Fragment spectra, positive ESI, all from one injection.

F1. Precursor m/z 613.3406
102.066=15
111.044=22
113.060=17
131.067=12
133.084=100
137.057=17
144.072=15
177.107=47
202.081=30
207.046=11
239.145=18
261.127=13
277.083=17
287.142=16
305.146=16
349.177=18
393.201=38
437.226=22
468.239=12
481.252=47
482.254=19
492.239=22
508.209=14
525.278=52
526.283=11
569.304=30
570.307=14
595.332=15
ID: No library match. Candidate ion formulas, none certain: C33H49N4O5S+ (100% of fragment height). Mass differences fit H2O to 595.332. Observed at 5.5 min.

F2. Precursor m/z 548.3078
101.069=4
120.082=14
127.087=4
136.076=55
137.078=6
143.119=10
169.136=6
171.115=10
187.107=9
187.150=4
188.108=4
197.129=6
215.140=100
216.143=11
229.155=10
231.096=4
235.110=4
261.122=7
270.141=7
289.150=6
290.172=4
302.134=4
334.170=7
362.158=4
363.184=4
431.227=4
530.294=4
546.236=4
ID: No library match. No confident formula. Observed at 4.0 min.

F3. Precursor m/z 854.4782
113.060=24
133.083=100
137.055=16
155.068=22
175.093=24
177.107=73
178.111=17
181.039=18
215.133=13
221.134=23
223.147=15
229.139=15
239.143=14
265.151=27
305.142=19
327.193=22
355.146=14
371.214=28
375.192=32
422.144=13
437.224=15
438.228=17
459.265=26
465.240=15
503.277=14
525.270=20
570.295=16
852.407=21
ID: Ion formula probably C44H72NO15+. A better scan would help confirm this. Observed at 5.6 min.
Assigned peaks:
113.060 C6H9O2+
221.134 C17H17+
223.147 C17H19+
239.143 C17H19O+
327.193 C21H27O3+
355.146 C28H19+
375.192 C25H27O3+
422.144 C20H24NO9+
437.224 C34H29+
438.228 C26H32NO5+
459.265 C34H35O+
465.240 C32H33O3+
525.270 C27H41O10+
570.295 C28H44NO11+

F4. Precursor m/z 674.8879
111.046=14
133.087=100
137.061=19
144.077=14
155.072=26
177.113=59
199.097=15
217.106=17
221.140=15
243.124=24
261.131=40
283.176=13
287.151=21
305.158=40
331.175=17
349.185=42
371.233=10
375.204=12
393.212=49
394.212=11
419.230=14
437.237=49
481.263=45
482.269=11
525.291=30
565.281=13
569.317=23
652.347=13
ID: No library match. No confident formula. Small ions: 111.046 C6H7O2+. Observed at 5.0 min.

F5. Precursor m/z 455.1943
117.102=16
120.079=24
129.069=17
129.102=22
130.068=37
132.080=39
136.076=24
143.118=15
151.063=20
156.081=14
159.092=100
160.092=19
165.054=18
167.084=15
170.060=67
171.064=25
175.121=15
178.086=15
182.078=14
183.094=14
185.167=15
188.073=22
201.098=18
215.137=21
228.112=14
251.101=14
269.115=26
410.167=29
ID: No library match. No confident formula. Small ions: 117.102 C5H13N2O+. Observed at 3.7 min.

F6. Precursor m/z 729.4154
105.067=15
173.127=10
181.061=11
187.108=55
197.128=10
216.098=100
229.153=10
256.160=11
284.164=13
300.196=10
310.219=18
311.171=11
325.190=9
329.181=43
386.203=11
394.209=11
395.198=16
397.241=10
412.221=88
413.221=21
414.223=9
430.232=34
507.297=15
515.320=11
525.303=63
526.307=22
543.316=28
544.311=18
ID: Ion formula probably C32H57N8O11+. Observed at 4.0 min.
Assigned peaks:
105.067 C3H9N2O2+
181.061 C8H9N2O3+
187.108 C8H15N2O3+
197.128 C10H17N2O2+
256.160 C7H22N5O5+

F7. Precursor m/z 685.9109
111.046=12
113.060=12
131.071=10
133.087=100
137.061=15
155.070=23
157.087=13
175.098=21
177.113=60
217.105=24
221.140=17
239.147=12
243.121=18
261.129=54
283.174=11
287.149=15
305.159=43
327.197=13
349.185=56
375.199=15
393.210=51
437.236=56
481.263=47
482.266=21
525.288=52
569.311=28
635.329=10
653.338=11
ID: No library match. No confident formula. Small ions: 111.046 C6H7O2+. Observed at 5.0 min.

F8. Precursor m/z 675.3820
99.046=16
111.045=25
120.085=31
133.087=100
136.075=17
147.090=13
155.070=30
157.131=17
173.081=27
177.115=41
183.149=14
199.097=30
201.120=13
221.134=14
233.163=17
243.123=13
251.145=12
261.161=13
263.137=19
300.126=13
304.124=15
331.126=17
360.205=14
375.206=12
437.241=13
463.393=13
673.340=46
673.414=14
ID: Likely formula C30H58O16 ([M+H]+, ion C30H59O16+). A better scan would help confirm this. Observed at 4.2 min.
Assigned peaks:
99.046 C5H7O2+
111.045 C6H7O2+
133.087 C6H13O3+
155.070 C8H11O3+
173.081 C8H13O4+
199.097 C10H15O4+
221.134 C17H17+
243.123 C12H19O5+
251.145 C18H19O+
261.161 C20H21+
331.126 C11H23O11+
437.241 C20H37O10+
Structure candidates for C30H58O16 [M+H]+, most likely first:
O=C(CCCCC(=O)OCCOCCOCCOCCOCCOCCO)OCCOCCOCCOCCOCCOCCO (in silico) 5%
O=C(O)CCCCC(=O)OCCOCCOCCOCCOCCOCCOCCOCCOCCOCCOCCOCCO 3%
OCCOCCOCCOCCOCCOCCOC1COC2C(OCCOCCOCCOCCOCCOCCO)COC12 (in silico) 3%
other 89%

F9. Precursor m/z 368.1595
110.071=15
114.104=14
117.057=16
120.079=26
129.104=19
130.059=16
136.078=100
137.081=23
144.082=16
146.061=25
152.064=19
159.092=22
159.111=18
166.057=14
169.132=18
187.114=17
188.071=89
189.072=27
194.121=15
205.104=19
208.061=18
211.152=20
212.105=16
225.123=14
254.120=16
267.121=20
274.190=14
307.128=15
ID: Likely formula C20H21N3O4 ([M+H]+, ion C20H22N3O4+). Observed at 3.4 min.
Assigned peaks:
110.071 C5H8N3+
114.104 C5H12N3+
120.079 C8H10N+
129.104 C6H13N2O+
136.078 C8H10NO+
144.082 C10H10N+
146.061 C9H8NO+
159.092 C10H11N2+
159.111 C7H15N2O2+
187.114 C13H15O+
188.071 C11H10NO2+
208.061 C10H10NO4+
225.123 C11H17N2O3+
254.120 C16H16NO2+
Structure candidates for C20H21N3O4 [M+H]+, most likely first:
YW dipeptide, NC(Cc1ccc(O)cc1)C(=O)NC(Cc1c[nH]c2ccccc12)C(=O)O 43%
other 57%

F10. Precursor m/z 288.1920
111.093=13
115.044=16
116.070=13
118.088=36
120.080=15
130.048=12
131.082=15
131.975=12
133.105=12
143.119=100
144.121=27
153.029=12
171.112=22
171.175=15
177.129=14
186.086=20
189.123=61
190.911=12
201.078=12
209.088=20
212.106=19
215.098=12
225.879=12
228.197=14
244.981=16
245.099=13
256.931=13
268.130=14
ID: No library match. No confident formula. Small ions: 116.070 C5H10NO2+, 111.093 C6H11N2+. Observed at 0.9 min.

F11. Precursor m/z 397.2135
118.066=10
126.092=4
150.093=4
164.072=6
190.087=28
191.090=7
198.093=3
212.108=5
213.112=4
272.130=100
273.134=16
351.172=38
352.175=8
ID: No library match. Candidate ion formulas, none certain: C23H29N2O4+ (96% of fragment height). Mass differences fit C2H6O to 351.172. Observed at 4.5 min.

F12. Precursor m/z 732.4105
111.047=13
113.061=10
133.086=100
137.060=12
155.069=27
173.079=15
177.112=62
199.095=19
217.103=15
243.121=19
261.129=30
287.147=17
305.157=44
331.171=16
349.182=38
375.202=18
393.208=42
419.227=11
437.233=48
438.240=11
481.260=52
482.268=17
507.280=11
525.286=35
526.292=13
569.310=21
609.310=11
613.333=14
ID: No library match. Candidate ion formulas, none certain: C43H58NO9+ (96% of fragment height). Observed at 5.1 min.

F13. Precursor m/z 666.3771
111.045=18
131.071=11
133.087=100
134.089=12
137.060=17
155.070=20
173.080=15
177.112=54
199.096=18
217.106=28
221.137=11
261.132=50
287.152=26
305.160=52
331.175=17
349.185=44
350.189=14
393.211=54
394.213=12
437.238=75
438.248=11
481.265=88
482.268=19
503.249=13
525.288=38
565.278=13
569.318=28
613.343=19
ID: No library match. Candidate ion formulas, none certain: C42H52NO6+ (100% of fragment height). Observed at 5.0 min.

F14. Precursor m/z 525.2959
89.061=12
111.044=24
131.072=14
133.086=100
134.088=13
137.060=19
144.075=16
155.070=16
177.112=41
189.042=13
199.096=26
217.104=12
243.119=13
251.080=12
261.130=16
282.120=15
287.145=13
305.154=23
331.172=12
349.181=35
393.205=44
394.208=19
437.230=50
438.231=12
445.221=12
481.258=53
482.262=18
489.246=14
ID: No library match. Candidate ion formulas, none certain: C30H41N2O6+ (96% of fragment height). Small ions: 144.075 C5H10N3O2+, 89.061 C4H9O2+. Observed at 5.2 min.

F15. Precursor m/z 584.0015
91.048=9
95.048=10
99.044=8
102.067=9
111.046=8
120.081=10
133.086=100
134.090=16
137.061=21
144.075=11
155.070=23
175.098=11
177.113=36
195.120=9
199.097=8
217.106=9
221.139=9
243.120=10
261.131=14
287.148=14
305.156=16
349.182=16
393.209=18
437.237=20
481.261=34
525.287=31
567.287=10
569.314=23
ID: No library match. No confident formula. Small ions: 144.075 C5H10N3O2+, 111.046 C6H7O2+. Observed at 5.4 min.

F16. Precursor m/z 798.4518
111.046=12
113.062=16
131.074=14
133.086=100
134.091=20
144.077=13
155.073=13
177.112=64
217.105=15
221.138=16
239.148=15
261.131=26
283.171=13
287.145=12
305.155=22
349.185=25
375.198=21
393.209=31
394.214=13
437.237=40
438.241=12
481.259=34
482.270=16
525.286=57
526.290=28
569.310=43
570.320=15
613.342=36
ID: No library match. No confident formula. Small ions: 113.062 C6H9O2+, 111.046 C6H7O2+. Observed at 5.3 min.

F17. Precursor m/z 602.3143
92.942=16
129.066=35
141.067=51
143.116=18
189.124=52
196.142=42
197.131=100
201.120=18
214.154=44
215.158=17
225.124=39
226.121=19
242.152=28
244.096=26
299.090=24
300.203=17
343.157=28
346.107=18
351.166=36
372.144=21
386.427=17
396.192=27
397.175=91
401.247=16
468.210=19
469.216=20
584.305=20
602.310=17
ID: Likely formula C25H43N7O10 ([M+H]+, ion C25H44N7O10+). Class: Carboxylic acids and derivatives. A better scan would help confirm this. Observed at 3.0 min.
Assigned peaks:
129.066 C5H9N2O2+
141.067 C6H9N2O2+
189.124 C8H17N2O3+
196.142 C5H18N5O3+
197.131 C15H17+
225.124 C11H17N2O3+
300.203 C13H26N5O3+
584.305 C25H42N7O9+ (H2O lost)
602.310 C25H44N7O10+ (precursor)

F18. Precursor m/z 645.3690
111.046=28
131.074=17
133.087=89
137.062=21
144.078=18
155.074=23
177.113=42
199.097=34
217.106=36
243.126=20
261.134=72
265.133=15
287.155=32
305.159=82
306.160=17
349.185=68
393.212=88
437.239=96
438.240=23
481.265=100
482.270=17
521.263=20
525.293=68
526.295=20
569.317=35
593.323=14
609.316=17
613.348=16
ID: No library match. No confident formula. Mass differences fit CH4O to 613.348. Small ions: 111.046 C6H7O2+. Observed at 4.9 min.

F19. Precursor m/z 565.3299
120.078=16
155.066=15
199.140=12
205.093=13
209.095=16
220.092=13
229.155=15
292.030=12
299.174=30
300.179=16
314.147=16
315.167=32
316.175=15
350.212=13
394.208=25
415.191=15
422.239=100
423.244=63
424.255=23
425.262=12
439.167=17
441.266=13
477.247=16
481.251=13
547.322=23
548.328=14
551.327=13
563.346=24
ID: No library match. Candidate ion formulas, none certain: C26H49N2O11+ (91% of fragment height). Mass differences fit H2O to 547.322. Observed at 5.7 min.

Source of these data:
Species: Homo sapiens
MS platform: maXis
Study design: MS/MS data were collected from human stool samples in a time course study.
Method: maXis instrument, MS/MS
Material: stool
Title: Human Stool Study from Human Stool
Tags: Human, Time Course, Stool
